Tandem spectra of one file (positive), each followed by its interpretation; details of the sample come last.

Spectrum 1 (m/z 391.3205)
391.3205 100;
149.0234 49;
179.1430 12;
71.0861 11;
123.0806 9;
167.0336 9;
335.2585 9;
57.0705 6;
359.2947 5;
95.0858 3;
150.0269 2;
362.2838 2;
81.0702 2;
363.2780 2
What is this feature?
Best ion formula, uncertain: C25H43O3+. RT = 25.7 min

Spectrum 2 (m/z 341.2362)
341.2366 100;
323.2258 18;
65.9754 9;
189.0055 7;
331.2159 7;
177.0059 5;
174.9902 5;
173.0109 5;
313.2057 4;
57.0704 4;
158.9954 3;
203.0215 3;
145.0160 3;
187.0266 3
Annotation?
Mass differences fit H2O to 323.2258, C2H4 to 313.2057. Low-mass fragments fit 57.0704 C4H9+. RT = 25.7 min

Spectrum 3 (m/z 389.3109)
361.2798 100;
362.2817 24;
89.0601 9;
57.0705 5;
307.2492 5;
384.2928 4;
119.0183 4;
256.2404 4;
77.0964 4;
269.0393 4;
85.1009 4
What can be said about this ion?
Mass differences fit C2H4 to 361.2798. Low-mass fragments fit 89.0601 C4H9O2+, 57.0705 C4H9+. RT = 25.7 min

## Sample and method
Organism: Pavona decussata
MS platform: ThermoTM Q-ExactiveTM mass spectrometer
Preparation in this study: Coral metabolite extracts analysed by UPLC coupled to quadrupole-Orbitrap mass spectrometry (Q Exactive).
Material: coral
Data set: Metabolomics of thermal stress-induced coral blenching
